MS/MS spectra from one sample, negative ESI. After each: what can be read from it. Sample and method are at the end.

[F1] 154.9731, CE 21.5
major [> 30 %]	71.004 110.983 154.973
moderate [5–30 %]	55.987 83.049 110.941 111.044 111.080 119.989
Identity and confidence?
Likely inorganic or metal-containing ion. Estimated probability 0.80. Retention time: 221 s.

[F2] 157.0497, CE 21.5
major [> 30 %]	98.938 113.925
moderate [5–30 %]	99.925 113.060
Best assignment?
Likely inorganic or metal-containing ion. Estimated probability 0.80. The spectrum may be mixed. Retention time: 221 s.

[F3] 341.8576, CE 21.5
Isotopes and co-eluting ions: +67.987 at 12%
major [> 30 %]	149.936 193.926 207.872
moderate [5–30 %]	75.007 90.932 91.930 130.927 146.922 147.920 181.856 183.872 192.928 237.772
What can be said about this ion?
Likely inorganic or metal-containing ion. Estimated probability 0.80. Retention time: 217 s.

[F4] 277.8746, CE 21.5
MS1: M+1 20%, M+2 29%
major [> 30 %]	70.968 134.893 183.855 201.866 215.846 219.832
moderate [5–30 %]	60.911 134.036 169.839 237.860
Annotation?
Likely inorganic or metal-containing ion. Estimated probability 0.80. Retention time: 224 s.

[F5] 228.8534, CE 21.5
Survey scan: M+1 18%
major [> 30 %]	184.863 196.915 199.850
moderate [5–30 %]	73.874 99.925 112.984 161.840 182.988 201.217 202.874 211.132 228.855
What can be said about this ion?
Likely inorganic or metal-containing ion. Estimated probability 0.80. Retention time: 219 s.

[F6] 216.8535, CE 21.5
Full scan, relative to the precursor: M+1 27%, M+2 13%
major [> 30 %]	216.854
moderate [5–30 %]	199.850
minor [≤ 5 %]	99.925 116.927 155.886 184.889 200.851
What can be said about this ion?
Likely inorganic or metal-containing ion. Estimated probability 0.80. Retention time: 217 s.

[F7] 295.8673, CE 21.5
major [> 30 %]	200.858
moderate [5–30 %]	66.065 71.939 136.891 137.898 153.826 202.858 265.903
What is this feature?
Likely inorganic or metal-containing ion. Estimated probability 0.80. The spectrum may be mixed. Retention time: 218 s.

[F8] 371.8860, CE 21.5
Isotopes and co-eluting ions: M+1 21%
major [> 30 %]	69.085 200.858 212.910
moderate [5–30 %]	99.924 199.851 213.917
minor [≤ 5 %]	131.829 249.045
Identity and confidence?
Likely inorganic or metal-containing ion. Estimated probability 0.65. Retention time: 224 s.

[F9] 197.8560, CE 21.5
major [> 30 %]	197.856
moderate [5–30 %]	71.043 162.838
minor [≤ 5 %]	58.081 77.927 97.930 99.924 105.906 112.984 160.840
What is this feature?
Likely inorganic or metal-containing ion. Estimated probability 0.65. Retention time: 221 s.

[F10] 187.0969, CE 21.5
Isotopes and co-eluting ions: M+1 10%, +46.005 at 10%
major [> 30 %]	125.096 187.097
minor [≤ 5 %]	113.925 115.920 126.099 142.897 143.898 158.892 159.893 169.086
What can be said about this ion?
Likely inorganic or metal-containing ion. This scan alone may not settle the call. Estimated probability 0.78. Retention time: 219 s.

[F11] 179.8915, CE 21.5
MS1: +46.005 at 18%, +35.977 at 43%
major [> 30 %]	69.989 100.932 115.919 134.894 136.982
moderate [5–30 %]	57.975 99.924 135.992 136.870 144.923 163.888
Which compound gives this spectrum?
Likely inorganic or metal-containing ion. Estimated probability 0.80. Retention time: 224 s.

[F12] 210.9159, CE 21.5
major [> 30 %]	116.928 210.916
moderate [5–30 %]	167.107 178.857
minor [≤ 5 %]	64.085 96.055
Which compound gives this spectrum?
Likely inorganic or metal-containing ion. This scan alone may not settle the call. Estimated probability 0.78. Retention time: 219 s.

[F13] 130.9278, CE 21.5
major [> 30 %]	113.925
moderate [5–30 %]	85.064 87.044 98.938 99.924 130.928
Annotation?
Likely inorganic or metal-containing ion. Estimated probability 0.80. Retention time: 224 s.

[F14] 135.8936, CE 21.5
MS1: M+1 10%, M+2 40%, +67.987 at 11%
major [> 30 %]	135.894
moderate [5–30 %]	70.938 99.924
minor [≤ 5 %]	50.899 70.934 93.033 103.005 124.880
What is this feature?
Likely inorganic or metal-containing ion. Estimated probability 0.80. Retention time: 222 s.

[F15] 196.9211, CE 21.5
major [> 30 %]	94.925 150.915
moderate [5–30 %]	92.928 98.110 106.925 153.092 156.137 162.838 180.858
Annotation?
Likely inorganic or metal-containing ion. This scan alone may not settle the call. Estimated probability 0.78. Retention time: 218 s.

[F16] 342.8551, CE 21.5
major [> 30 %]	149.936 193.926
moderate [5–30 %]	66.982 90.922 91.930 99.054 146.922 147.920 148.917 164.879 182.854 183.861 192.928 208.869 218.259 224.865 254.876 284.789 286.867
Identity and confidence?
Likely inorganic or metal-containing ion. Estimated probability 0.80. Retention time: 217 s.

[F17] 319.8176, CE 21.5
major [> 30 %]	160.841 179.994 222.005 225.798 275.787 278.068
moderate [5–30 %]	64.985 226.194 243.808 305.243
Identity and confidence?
Likely inorganic or metal-containing ion. Estimated probability 0.80. Retention time: 218 s.

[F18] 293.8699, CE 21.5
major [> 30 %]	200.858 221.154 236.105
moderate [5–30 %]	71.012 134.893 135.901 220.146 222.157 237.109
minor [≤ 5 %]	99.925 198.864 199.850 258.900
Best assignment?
Likely inorganic or metal-containing ion. Estimated probability 0.80. The spectrum may be mixed. Retention time: 220 s.

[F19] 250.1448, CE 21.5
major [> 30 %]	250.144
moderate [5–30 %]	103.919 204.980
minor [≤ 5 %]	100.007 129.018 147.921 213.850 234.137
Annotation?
Likely inorganic or metal-containing ion. This scan alone may not settle the call. Estimated probability 0.78. Retention time: 224 s.

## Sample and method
Species: Solanum lycopersicum
Acquired on: Thermo Q Exactive Plus Orbitrap
Strain: Moneymaker
Material: roots
Method: C30 reversed phase, negative mode
Treatment: hypoxia (48 h waterlogging)
Extract: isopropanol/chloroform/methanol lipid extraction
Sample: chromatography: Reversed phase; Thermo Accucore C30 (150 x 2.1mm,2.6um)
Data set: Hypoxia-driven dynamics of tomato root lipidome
